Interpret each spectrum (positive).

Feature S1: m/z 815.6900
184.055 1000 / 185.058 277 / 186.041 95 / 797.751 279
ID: Ion formula probably C47H94N2O6P+. The selected precursor is its M+2 isotope peak. Retention time: 23.5 min.

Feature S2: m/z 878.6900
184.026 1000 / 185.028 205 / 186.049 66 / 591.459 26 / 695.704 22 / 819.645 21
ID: Ion formula probably C52H95NO7P+. The selected precursor is its M+2 isotope peak. Retention time: 23.1 min.

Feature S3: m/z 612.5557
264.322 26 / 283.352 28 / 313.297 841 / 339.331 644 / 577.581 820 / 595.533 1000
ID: Composition C37H74NO5+; not identified further. Likely class: Glycerolipids. A better scan would help confirm this. Retention time: 23.4 min.
Annotated peaks: 595.533: C37H71O5+ (NH3 lost)

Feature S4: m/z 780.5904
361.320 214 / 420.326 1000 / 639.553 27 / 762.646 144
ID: Ion formula probably C45H83NO7P+. Likely class: Glycerophospholipids. Retention time: 23.1 min.

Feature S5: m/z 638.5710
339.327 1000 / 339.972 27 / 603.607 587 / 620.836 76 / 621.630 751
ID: Ion formula probably C39H76NO5+. A better scan would help confirm this. Some main peaks are unassigned, so the spectrum may be mixed. Retention time: 23.4 min.

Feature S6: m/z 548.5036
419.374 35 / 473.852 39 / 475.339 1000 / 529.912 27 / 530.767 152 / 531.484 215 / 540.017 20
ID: Composition C35H66NO3+; not identified further. A better scan would help confirm this. Some main peaks are unassigned, so the spectrum may be mixed. Retention time: 23.5 min.

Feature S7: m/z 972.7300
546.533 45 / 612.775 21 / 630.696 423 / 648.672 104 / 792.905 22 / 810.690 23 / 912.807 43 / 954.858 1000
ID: Ion formula probably C54H102NO13+. A better scan would help confirm this. Some main peaks are unassigned, so the spectrum may be mixed. Retention time: 23.1 min.

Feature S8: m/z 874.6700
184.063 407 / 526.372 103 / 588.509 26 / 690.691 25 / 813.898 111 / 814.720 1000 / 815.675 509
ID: Ion formula probably C52H93NO7P+. A better scan would help confirm this. Retention time: 23.0 min.

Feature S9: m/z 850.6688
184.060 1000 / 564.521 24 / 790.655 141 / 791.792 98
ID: A weak lead: PC 42:3, C50H94NO8P, [M+H-H2O]+. Retention time: 23.1 min.
Annotated peaks: 184.060: C8H10NO4+

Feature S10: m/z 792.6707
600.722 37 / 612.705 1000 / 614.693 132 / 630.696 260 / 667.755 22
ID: Composition C48H90NO7+; not identified further. A better scan would help confirm this. Some main peaks are unassigned, so the spectrum may be mixed. Retention time: 23.5 min.

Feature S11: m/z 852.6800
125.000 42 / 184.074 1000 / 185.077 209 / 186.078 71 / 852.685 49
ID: Likely formula C50H94NO7P ([M+H]+, ion C50H95NO7P+). Likely class: Glycerophospholipids. A better scan would help confirm this. Retention time: 23.0 min.
Annotated peaks: 125.000: C2H6O4P+; 184.074: C5H15NO4P+; 852.685: C50H95NO7P+ precursor

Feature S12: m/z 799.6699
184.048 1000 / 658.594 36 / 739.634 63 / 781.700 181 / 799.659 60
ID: Ion formula probably C46H92N2O6P+. A better scan would help confirm this. Retention time: 23.1 min.

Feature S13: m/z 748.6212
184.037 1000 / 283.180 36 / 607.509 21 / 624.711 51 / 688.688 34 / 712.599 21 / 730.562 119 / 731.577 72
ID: Ion formula probably C42H87NO7P+. Retention time: 23.0 min.
Annotated peaks: 184.037: C4H11NO5P+

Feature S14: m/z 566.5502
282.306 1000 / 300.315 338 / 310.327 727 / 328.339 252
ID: Ion formula probably C36H72NO3+. Some main peaks are unassigned, so the spectrum may be mixed. Retention time: 23.5 min.

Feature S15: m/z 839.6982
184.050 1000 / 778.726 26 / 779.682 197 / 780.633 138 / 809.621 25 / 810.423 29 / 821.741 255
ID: Likely the lipid SM 44:3;O2 (C49H95N2O6P, [M+H]+). A better scan would help confirm this. Retention time: 23.4 min.
Annotated peaks: 779.682: C47H92N2O4P+ (C2H4O2 lost)

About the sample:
Sample origin: Homo sapiens
Instrument: LTQ Velos ETD
Run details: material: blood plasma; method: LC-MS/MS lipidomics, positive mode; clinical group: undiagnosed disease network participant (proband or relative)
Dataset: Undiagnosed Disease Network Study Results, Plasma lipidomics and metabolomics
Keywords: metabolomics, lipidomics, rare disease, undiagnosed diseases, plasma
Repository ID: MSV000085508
